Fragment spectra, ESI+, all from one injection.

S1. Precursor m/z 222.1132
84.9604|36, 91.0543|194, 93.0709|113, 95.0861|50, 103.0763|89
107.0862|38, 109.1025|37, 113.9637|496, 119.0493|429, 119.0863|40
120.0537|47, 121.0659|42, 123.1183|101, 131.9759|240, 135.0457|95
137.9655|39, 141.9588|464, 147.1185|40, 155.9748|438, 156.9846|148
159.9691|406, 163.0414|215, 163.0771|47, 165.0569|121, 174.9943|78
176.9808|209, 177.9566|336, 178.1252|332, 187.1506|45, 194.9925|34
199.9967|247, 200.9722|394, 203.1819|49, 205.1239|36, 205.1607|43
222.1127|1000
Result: Losses from the precursor: C5H7NO3 to 93.0709. Main product ions: 119.0493 C8H7O+, 93.0709 C7H9+, 91.0543 C7H7+. Best ion formula, uncertain: C12H16NO3+. Much of the strong signal is not assigned to this ion. RT 3.0 min.

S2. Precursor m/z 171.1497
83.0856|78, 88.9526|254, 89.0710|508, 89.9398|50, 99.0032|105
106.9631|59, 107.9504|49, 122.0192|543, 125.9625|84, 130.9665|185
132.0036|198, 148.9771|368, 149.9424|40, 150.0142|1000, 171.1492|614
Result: Best ion formula, uncertain: C9H19N2O+. This spectrum alone may not be enough to confirm it. Much of the strong signal is not assigned to this ion. RT 3.0 min.

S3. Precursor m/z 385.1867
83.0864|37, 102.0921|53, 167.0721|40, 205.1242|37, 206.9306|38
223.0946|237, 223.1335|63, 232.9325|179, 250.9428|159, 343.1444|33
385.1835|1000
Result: Losses from the precursor: C6H10O5 to 223.1335, C6H12O6 to 205.1242. Small ions: 102.0921 C5H12NO+. No confident formula. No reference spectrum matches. RT 3.0 min.

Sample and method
Species: Zea mays with Bacillus subtilis
Mass spectrometer: Q-Exactive
Preparation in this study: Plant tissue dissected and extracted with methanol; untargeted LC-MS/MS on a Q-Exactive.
Material: corn plant tissue
Extract: methanol
Treatment: Bacillus subtilis inoculation
Study: Corn-Bacillus Interaction V
